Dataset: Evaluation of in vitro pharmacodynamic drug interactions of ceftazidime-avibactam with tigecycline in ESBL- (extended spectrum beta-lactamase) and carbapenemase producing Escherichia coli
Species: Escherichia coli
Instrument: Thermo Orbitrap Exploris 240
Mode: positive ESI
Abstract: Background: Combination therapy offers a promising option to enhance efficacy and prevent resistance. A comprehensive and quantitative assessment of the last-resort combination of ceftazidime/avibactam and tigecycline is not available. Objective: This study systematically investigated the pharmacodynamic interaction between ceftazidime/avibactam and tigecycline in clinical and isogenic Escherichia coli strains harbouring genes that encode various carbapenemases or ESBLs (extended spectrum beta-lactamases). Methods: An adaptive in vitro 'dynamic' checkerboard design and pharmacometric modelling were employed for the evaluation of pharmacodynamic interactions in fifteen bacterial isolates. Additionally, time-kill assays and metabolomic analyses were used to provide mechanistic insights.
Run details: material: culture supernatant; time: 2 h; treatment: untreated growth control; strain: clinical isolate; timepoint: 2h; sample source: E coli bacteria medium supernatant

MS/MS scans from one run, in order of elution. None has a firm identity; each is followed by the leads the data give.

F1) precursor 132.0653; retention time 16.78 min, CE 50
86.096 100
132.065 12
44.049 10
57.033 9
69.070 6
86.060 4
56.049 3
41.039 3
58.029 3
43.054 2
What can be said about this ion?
Ion formula C5H10NO3+; adduct and structure open. Much of the strong signal is not assigned to this ion. The spectrum may be mixed.

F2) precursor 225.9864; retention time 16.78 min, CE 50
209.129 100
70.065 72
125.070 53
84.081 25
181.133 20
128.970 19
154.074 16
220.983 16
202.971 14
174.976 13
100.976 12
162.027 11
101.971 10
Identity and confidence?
Unknown. The spectrum may be mixed.

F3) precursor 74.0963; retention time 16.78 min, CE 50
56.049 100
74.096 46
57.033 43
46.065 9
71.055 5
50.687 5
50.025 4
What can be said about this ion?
Ion formula probably C4H12N+. The spectrum may be mixed.

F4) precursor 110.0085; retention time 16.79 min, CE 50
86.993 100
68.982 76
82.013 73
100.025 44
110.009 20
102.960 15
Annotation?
Likely magnesium adduct ion: MgC3H4NO2+. (p = 0.79)

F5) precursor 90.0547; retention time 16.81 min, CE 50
44.049 100 C2H6N+ (loss of CH2O2)
90.055 6 C3H8NO2+ precursor
72.081 3
Identity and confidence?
[M+H]+ of C3H7NO2; best candidate, uncertain: Alanine, CC(N)C(=O)O. Class: Carboxylic acids and derivatives. (p = 0.51).
Possible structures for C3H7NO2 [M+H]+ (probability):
  Alanine, CC(N)C(=O)O: 0.51
  Sarcosine, CNCC(=O)O: 0.13
  none of these: 0.36

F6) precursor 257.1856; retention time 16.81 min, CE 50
98.096 100 C6H12N+
98.060 65 C5H8NO+
70.065 35 C4H8N+
84.081 21 C5H10N+
126.054 12 C6H8NO2+
71.028 7
173.856 6
142.139 5
109.942 5
158.978 4
Which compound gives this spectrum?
Ion formula probably C13H25N2O3+. (p = 0.83) The spectrum may be mixed.

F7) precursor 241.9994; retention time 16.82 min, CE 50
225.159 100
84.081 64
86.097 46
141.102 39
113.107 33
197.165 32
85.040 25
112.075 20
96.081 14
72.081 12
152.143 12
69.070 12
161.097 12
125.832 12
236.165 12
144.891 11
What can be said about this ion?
Unknown.

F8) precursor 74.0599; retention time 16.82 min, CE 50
74.060 100 C3H8NO+ precursor
56.049 84 C3H6N+ (loss of H2O)
57.033 41 C3H5O+ (loss of NH3)
46.065 7 C2H8N+ (loss of CO)
57.070 5
54.613 4
66.130 4
69.748 4
Identity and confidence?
Likely formula C3H7NO ([M+H]+, ion C3H8NO+). (p = 0.89).
Possible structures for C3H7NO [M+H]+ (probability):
  Aminoacetone, CC(=O)CN: 0.39
  Propanamide, CCC(N)=O: 0.09
  2-aminoprop-2-en-1-ol, C=C(N)CO: 0.03
  none of these: 0.49

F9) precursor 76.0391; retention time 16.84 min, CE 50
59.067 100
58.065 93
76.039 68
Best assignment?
Ion formula probably C2H6NO2+. Much of the strong signal is not assigned to this ion.

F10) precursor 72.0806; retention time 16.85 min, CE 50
72.081 100 C4H10N+ precursor
55.054 95 C4H7+ (loss of NH3)
57.057 15
What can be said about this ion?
Ion formula C4H10N+; adduct and structure open. Possibly formed in the source. (p = 1.00)

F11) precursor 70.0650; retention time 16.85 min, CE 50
70.065 100 C4H8N+ precursor
43.054 1 C3H7+ (loss of HCN)
68.049 1
41.038 1 C3H5+ (loss of CH3N)
Annotation?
Ion formula C4H8N+; adduct and structure open. (p = 0.99)

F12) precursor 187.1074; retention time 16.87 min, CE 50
70.065 100 C4H8N+
47.825 17
48.665 16
65.909 16
125.799 14
121.061 14 C3H9N2O3+ (loss of C5H6)
86.667 13
Which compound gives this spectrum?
Likely formula C8H14N2O3 ([M+H]+, ion C8H15N2O3+). (p = 0.97).
Possible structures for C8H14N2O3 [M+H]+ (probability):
  Alanyl-proline, CC(N)C(=O)N1CCCC1C(=O)O: 0.08
  H-pro-ala-oh, CC(NC(=O)C1CCCN1)C(=O)O: 0.05
  none of these: 0.87

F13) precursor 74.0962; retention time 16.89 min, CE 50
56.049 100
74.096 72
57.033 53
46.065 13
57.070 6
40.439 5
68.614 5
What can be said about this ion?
Likely formula C4H11N ([M+H]+, ion C4H12N+). The spectrum may be mixed.

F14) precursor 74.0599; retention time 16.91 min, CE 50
74.060 100 C3H8NO+ precursor
56.049 89 C3H6N+ (loss of H2O)
57.033 38 C3H5O+ (loss of NH3)
46.065 11 C2H8N+ (loss of CO)
57.070 7
65.389 4
46.566 4
48.328 3
40.861 3
Best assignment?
Likely formula C3H7NO ([M+H]+, ion C3H8NO+). (p = 0.89).
Possible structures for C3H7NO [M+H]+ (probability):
  Aminoacetone, CC(=O)CN: 0.39
  Propanamide, CCC(N)=O: 0.09
  2-aminoprop-2-en-1-ol, C=C(N)CO: 0.03
  none of these: 0.49

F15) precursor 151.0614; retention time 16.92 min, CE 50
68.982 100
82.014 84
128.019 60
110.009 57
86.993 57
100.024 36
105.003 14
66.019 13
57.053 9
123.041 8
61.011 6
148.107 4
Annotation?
Ion formula probably C5H12NO2S+. The selected precursor is its M+1 isotope peak. The spectrum may be mixed.

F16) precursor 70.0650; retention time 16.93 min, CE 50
70.065 100 C4H8N+ precursor
68.049 1
43.054 1 C3H7+ (loss of HCN)
41.038 1 C3H5+ (loss of CH3N)
Best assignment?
Ion formula C4H8N+; adduct and structure open. (p = 0.99)
